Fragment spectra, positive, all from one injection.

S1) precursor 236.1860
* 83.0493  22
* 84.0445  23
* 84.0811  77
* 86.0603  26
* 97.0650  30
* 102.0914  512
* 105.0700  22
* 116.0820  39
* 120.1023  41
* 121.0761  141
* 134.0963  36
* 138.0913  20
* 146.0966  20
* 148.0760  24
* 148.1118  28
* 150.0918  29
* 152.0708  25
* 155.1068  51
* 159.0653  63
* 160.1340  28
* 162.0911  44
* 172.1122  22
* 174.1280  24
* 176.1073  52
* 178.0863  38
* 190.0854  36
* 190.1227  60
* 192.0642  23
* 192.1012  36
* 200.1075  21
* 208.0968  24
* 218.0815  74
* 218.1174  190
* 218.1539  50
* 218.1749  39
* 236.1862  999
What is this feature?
C11H26NO4+; most likely C11H25NO4 as [M+H]+. No structure assigned. (p = 0.80). Elutes at 1.7 min.

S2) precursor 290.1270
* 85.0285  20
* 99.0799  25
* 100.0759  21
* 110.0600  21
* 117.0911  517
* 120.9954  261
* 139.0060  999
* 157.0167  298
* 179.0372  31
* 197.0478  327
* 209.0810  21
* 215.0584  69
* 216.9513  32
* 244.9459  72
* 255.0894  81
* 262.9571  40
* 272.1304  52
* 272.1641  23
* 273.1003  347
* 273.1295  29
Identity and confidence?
Losses from the precursor: NH3 to 273.1003. By mass alone: 117.0911 C6H13O2+. Formula candidates: C11H21N3O4P+, score 0.33; C12H21ClN3O3+, score 0.16. Elutes at 1.6 min.

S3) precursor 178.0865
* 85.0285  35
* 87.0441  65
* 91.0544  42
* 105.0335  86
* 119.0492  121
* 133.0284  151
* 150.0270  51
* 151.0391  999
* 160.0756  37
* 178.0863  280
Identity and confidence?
Losses from the precursor: C2H7N to 133.0284. Best ion formula, uncertain: C10H12NO2+. Elutes at 1.5 min.

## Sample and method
Source given for the study: environmental samples
MS platform: Q Exactive
Preparation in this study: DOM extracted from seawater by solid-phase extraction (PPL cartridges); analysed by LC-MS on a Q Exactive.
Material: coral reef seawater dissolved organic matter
Setting: coral reef
Extract: solid-phase extraction (PPL)
Method: Q Exactive LC-MS
Data set: DOM - Curacao Coral Reef
Tags: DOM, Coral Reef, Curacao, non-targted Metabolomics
